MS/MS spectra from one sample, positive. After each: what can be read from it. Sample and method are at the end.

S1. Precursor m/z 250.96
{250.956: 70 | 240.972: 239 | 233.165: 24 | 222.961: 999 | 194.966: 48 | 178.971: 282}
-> Likely inorganic or metal-containing ion. Elutes at 3.9 min.

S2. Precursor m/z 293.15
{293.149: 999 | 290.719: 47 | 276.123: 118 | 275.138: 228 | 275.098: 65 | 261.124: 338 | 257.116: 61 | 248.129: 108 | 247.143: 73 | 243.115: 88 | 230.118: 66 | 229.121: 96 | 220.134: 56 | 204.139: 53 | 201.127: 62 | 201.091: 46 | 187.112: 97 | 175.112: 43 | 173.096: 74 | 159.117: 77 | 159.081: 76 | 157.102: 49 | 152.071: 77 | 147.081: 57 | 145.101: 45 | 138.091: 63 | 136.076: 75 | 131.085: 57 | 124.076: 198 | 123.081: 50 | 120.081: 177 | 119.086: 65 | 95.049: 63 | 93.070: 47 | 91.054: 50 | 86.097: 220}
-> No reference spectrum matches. Formula: undetermined. Fragments with one fitting formula: 159.117 C12H15+, 152.071 C8H10NO2+, 124.076 C7H10NO+, 120.081 C8H10N+, 86.097 C5H12N+. Often a marker: 120.081 (phenylalanine immonium), 86.097 (leucine or isoleucine immonium); isomers are possible. Elutes at 4.0 min.

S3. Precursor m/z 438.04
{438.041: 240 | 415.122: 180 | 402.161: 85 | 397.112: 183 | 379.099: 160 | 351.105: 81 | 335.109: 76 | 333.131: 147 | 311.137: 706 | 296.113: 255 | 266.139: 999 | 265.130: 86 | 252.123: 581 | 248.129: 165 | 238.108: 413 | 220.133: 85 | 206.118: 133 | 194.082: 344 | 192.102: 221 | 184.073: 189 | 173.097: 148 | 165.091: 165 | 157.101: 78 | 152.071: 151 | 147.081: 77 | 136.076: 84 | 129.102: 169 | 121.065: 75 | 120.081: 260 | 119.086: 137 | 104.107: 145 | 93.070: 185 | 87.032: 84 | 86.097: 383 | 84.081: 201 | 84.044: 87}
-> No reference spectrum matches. Formula: undetermined. Fragments with one fitting formula: 129.102 C6H13N2O+, 120.081 C8H10N+, 93.070 C7H9+, 86.097 C5H12N+, 84.081 C5H10N+. Often a marker: 120.081 (phenylalanine immonium), 84.081 (lysine or pipecolate immonium); isomers are possible. Elutes at 4.0 min.

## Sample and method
Source given for the study: Pseudonitzschia
Acquired on: Q-Exactive
Preparation in this study: Solid phase extraction (PPL) of water, eluted with methanol; reverse phase C18 LC-MS, Q Exactive, positive electrospray.
Study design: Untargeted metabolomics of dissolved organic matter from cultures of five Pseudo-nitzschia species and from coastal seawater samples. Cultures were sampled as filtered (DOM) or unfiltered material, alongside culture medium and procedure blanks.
Sample: extract: unfiltered; material: coastal seawater dissolved organic matter; setting: coastal seawater site
Title: Pseudonitzschia Metabolomes
